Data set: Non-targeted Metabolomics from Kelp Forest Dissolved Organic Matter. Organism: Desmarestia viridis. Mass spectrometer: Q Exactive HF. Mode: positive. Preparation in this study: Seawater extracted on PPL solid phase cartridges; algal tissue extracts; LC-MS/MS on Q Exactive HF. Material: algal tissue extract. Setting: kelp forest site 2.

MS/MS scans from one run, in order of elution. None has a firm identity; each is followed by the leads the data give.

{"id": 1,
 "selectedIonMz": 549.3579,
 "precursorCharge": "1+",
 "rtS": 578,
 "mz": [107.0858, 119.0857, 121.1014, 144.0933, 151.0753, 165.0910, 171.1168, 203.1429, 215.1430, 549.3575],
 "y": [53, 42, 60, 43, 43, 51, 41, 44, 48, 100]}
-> Ion formula probably C35H49O5+.

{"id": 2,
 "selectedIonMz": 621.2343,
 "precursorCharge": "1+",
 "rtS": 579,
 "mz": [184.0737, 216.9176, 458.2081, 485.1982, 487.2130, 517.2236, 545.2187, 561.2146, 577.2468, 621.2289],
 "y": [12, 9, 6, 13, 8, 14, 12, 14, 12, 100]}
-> Neutral losses: CO2 to 577.2468, C2H4O2 to 561.2146.

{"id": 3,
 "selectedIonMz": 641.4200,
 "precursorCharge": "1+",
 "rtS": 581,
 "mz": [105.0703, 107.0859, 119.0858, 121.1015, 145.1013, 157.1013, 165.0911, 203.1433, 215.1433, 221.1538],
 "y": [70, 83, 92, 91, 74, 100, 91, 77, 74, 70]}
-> Ion formula C42H57O5+; adduct and structure open. Class: Prenol lipids.
Candidates for C42H58O6 [M+H-H2O]+, with the chance of each: Fucoxanthin, CC(=O)OC1CC(C)(C)C(=C=CC(C)=CC=CC(C)=CC=CC=C(C)C=CC=C(C)C(=O)CC23OC2(C)CC(O)CC3(C)C)C(C)(O)C1 23%; not listed 77%

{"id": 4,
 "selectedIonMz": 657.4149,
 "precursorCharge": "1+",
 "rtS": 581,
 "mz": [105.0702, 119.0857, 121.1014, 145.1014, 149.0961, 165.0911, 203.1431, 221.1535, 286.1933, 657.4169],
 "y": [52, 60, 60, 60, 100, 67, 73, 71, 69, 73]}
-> Likely formula C42H56O6 ([M+H]+, ion C42H57O6+). Class: Prenol lipids.

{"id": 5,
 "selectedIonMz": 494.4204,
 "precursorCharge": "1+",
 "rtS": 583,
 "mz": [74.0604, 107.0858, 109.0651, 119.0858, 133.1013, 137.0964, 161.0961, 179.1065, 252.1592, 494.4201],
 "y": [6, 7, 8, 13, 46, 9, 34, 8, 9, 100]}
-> Ion formula probably C30H56NO4+.

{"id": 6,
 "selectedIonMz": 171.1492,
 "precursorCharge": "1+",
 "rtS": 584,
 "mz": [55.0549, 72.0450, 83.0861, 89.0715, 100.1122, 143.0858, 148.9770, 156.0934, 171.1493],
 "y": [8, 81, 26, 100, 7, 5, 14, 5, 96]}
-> Likely formula C9H18N2O ([M+H]+, ion C9H19N2O+).
Candidates for C9H18N2O [M+H]+, with the chance of each: 3-Cyclohexyl-1,1-dimethylurea, CN(C)C(=O)NC1CCCCC1 14%; not listed 86%

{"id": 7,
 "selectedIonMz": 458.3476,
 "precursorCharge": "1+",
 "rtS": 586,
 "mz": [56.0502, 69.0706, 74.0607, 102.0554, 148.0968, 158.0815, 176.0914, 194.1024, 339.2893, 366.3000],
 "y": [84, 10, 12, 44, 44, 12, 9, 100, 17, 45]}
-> Likely formula C25H47NO6 ([M+H]+, ion C25H48NO6+).

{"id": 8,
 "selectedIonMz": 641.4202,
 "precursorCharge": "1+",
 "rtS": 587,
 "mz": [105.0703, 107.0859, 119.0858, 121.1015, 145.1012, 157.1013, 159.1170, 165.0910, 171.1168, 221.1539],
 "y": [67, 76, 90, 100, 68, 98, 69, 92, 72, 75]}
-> Likely formula C42H56O5 ([M+H]+, ion C42H57O5+).

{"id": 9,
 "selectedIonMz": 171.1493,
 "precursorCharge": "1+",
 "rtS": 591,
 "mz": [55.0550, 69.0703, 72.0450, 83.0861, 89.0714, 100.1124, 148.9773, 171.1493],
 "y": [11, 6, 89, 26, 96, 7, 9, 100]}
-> Likely formula C9H18N2O ([M+H]+, ion C9H19N2O+).
Candidates for C9H18N2O [M+H]+, with the chance of each: 3-Cyclohexyl-1,1-dimethylurea, CN(C)C(=O)NC1CCCCC1 14%; not listed 86%

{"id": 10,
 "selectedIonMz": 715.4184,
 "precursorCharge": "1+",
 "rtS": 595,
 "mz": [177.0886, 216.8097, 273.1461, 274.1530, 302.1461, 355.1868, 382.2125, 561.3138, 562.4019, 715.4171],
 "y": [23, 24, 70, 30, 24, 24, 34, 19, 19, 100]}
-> Ion formula C42H60NaO8+; adduct and structure open. A better scan would help confirm this.

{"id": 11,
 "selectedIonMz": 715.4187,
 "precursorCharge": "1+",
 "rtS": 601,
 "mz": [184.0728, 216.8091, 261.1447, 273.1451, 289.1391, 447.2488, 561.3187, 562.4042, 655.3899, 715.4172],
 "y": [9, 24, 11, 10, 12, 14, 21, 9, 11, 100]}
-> No annotation.

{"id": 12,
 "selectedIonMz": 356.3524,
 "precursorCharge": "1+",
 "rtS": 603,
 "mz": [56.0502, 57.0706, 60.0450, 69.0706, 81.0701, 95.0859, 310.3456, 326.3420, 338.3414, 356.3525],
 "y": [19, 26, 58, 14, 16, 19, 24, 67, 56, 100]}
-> Neutral losses: CH2O to 326.3420. Likely formula C22H45NO2 ([M+H]+, ion C22H46NO2+).
Candidates for C22H45NO2 [M+H]+, with the chance of each: 2-amino-1-hydroxydocosan-3-one, CCCCCCCCCCCCCCCCCCCC(=O)C(N)CO 16%; not listed 84%

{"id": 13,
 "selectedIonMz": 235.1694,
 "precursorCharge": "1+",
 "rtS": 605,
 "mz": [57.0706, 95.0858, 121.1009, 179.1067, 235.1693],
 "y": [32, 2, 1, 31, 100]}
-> Neutral losses: C4H8 to 179.1067. [M+H]+ of C15H22O2, probably 3,5-Ditert-butyl-4-hydroxybenzaldehyde, CC(C)(C)c1cc(C=O)cc(C(C)(C)C)c1O.
Candidates for C15H22O2 [M+H]+, with the chance of each: 3,5-Ditert-butyl-4-hydroxybenzaldehyde, CC(C)(C)c1cc(C=O)cc(C(C)(C)C)c1O 88%; 3,5-Di-tert-butylsalicylaldehyde, CC(C)(C)c1cc(C=O)c(O)c(C(C)(C)C)c1 6%; not listed 6%

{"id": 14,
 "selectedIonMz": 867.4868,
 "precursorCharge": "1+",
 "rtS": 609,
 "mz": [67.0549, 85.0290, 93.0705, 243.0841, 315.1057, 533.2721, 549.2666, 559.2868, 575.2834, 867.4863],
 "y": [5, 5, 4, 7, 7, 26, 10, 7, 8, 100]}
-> By mass alone: 93.0705 C7H9+, 85.0290 C4H5O2+, 67.0549 C5H7+.

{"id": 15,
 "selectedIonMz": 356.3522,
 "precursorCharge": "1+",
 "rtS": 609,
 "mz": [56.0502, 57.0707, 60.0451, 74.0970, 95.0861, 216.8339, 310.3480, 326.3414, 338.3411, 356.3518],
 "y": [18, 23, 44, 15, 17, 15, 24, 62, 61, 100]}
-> Neutral losses: CH2O2 to 310.3480. Likely formula C22H45NO2 ([M+H]+, ion C22H46NO2+).
Candidates for C22H45NO2 [M+H]+, with the chance of each: 2-amino-1-hydroxydocosan-3-one, CCCCCCCCCCCCCCCCCCCC(=O)C(N)CO 16%; not listed 84%

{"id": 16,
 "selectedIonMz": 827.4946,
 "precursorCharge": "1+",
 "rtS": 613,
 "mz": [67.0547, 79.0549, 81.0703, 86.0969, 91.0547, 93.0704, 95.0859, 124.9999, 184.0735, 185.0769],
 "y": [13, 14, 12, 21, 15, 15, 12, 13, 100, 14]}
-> By mass alone: 95.0859 C7H11+, 93.0704 C7H9+, 91.0547 C7H7+, 86.0969 C5H12N+, 81.0703 C6H9+, 79.0549 C6H7+, 67.0547 C5H7+. Possible markers: 91.0547 (benzyl or tropylium).

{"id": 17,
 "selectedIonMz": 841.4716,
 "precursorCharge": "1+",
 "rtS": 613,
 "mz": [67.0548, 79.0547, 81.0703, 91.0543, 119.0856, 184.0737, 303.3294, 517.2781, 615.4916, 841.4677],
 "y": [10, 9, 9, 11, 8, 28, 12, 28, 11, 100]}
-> By mass alone: 119.0856 C9H11+, 91.0543 C7H7+, 81.0703 C6H9+, 79.0547 C6H7+, 67.0548 C5H7+. Possible markers: 91.0543 (benzyl or tropylium).

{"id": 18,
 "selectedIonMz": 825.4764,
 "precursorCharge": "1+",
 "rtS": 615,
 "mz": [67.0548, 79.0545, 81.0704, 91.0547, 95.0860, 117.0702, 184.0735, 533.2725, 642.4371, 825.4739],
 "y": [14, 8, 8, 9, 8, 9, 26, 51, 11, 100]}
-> By mass alone: 117.0702 C9H9+, 95.0860 C7H11+, 91.0547 C7H7+, 81.0704 C6H9+, 79.0545 C6H7+, 67.0548 C5H7+. Possible markers: 91.0547 (benzyl or tropylium).

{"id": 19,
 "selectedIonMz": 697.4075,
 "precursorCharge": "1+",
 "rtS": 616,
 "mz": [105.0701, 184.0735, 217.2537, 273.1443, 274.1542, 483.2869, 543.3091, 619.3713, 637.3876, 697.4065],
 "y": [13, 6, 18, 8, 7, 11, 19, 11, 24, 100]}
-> Neutral losses: C2H4O2 to 637.3876. [M+Na]+ of C42H58O7; a weak lead is CC(=O)OC1CC(C)(C)C(=C=CC(=CC=CC(C)=CC=CC=C(C)C=CC=C(C)C(=O)CC23OC2(C)CC(O)CC3(C)C)CO)C(C)(O)C1 or something close to it. Class: Prenol lipids. This ion alone may not settle the call.

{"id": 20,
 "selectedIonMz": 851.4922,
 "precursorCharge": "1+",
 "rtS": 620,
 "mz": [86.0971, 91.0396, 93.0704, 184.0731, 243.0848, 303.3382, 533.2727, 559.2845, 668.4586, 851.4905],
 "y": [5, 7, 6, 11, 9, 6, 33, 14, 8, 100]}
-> By mass alone: 93.0704 C7H9+, 91.0396 C3H7O3+, 86.0971 C5H12N+.

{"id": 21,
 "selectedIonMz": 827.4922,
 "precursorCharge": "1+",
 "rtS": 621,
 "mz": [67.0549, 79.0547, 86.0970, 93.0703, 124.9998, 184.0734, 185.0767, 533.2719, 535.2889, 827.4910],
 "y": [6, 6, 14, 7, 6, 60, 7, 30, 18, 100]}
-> By mass alone: 93.0703 C7H9+, 86.0970 C5H12N+, 79.0547 C6H7+, 67.0549 C5H7+.

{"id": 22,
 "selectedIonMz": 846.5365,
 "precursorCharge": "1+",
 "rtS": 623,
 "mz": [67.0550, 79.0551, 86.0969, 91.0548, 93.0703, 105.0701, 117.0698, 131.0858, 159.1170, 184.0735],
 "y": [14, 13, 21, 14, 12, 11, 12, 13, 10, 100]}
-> By mass alone: 159.1170 C12H15+, 131.0858 C10H11+, 105.0701 C8H9+, 93.0703 C7H9+, 91.0548 C7H7+, 86.0969 C5H12N+.

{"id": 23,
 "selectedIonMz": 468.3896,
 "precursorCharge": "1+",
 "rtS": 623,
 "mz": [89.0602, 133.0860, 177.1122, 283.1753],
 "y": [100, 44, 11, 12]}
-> Likely formula C24H50O7 ([M+NH4]+, ion C24H54NO7+). Class: Organooxygen compounds.
Candidates for C24H50O7 [M+NH4]+, with the chance of each: Hexaethylene glycol monododecyl ether, CCCCCCCCCCCCOCCOCCOCCOCCOCCOCCO 15%; CCCCCCCCCCC(C)OCCOCCOCCOCCOCCOCCO (in silico) 5%; CCCCCCCC(CCCC)OCCOCCOCCOCCOCCOCCO 4%; not listed 76%

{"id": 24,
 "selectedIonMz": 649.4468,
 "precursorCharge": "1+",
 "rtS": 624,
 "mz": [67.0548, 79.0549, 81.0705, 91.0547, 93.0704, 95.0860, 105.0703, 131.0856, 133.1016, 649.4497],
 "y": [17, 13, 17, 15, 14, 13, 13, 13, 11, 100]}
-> By mass alone: 131.0856 C10H11+, 105.0703 C8H9+, 95.0860 C7H11+, 93.0704 C7H9+, 91.0547 C7H7+, 81.0705 C6H9+, 79.0549 C6H7+, 67.0548 C5H7+. Possible markers: 91.0547 (benzyl or tropylium). Candidate ion formulas, none certain: C41H61O6+ 0.74. The first would be C41H60O6 as [M+H]+. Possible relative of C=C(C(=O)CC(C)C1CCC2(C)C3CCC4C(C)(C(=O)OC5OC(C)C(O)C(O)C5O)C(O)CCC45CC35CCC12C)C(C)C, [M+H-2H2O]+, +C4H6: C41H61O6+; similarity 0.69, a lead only.

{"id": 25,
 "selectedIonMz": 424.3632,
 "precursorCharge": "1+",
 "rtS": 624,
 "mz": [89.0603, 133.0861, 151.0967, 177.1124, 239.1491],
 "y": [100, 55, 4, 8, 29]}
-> Likely Laureth-5, CCCCCCCCCCCCOCCOCCOCCOCCOCCO or a close isomer (C22H46O6, [M+NH4]+). Class: Organooxygen compounds.
Candidates for C22H46O6 [M+NH4]+, with the chance of each: Laureth-5, CCCCCCCCCCCCOCCOCCOCCOCCOCCO 49%; CCCCCCCCCCC(C)OCCOCCOCCOCCOCCO 17%; CCCCCCCCCC(CC)OCCOCCOCCOCCOCCO 9%; CCCCCCCC(CCCC)OCCOCCOCCOCCOCCO 4%; not listed 21%

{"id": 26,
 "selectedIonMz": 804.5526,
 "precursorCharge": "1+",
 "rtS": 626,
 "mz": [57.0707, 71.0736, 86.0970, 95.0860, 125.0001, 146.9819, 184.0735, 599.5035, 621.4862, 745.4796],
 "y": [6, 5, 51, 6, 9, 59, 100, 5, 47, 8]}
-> Ion formula probably C44H80NNaO8P+. Class: Glycerophospholipids.

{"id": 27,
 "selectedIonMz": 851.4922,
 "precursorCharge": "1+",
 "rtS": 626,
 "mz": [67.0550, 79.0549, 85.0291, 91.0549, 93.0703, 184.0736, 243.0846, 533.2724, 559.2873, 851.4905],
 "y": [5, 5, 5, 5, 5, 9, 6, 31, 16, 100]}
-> By mass alone: 93.0703 C7H9+, 91.0549 C7H7+, 85.0291 C4H5O2+, 79.0549 C6H7+. Possible markers: 91.0549 (benzyl or tropylium).

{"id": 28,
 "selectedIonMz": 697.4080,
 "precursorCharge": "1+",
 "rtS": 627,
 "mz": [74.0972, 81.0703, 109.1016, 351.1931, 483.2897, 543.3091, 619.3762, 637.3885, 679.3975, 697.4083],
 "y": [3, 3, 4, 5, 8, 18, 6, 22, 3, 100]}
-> Neutral losses: C2H4O2 to 637.3885. Ion formula probably C42H58NaO7+. This ion alone may not settle the call.

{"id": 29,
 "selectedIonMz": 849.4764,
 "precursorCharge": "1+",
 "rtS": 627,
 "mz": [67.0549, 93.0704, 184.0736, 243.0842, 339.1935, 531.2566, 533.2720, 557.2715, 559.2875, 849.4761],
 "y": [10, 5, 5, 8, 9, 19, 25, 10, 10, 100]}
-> By mass alone: 93.0704 C7H9+, 67.0549 C5H7+.

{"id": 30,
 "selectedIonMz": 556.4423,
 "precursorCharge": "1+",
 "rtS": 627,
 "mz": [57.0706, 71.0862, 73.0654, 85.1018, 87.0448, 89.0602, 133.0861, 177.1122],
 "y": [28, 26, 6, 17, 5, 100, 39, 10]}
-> Likely Octaethylene glycol monododecyl ether, CCCCCCCCCCCCOCCOCCOCCOCCOCCOCCOCCOCCO or a close isomer (C28H58O9, [M+NH4]+). Class: Organooxygen compounds.
Candidates for C28H58O9 [M+NH4]+, with the chance of each: Octaethylene glycol monododecyl ether, CCCCCCCCCCCCOCCOCCOCCOCCOCCOCCOCCOCCO 74%; not listed 26%

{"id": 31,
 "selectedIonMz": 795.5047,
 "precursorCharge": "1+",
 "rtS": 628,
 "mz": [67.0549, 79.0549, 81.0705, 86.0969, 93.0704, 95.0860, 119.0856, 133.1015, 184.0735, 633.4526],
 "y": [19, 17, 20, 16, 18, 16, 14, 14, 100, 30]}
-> Neutral losses: C6H10O5 to 633.4526. By mass alone: 133.1015 C10H13+, 119.0856 C9H11+, 95.0860 C7H11+, 93.0704 C7H9+, 86.0969 C5H12N+, 81.0705 C6H9+, 79.0549 C6H7+, 67.0549 C5H7+.

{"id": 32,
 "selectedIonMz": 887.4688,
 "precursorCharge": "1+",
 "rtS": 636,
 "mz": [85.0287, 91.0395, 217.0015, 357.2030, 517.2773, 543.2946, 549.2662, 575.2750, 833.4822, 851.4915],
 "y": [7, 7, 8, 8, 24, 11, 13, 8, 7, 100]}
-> By mass alone: 91.0395 C3H7O3+, 85.0287 C4H5O2+.

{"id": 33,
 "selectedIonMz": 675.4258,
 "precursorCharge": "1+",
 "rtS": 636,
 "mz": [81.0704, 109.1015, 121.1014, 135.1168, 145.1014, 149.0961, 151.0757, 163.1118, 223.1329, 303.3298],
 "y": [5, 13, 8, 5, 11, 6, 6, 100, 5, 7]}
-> [M+H]+ of C42H58O7; a weak lead is CC(=O)OC1CC(C)(C)C(=C=CC(=CC=CC(C)=CC=CC=C(C)C=CC=C(C)C(=O)CC23OC2(C)CC(O)CC3(C)C)CO)C(C)(O)C1 or something close to it. Class: Prenol lipids. A better scan would help confirm this.
Candidates for C42H58O7 [M+H]+, with the chance of each: CC(=O)OC1CC(C)(C)C(=C=CC(=CC=CC(C)=CC=CC=C(C)C=CC=C(C)C(=O)CC23OC2(C)CC(O)CC3(C)C)CO)C(C)(O)C1 21%; CC(=O)OC1CC(C)(C)C(=C2OC2C(C)=CC=CC(C)=CC=CC=C(C)C=CC=C(C)C(=O)CC23OC2(C)CC(O)CC3(C)C)C(C)(O)C1 3%; not listed 76%

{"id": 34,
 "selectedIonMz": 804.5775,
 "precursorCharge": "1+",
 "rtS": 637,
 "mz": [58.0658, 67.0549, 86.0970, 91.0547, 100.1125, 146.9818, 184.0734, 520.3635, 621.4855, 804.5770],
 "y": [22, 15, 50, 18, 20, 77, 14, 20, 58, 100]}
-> Ion formula probably C50H78NO7+. This spectrum alone may not be enough to confirm it.
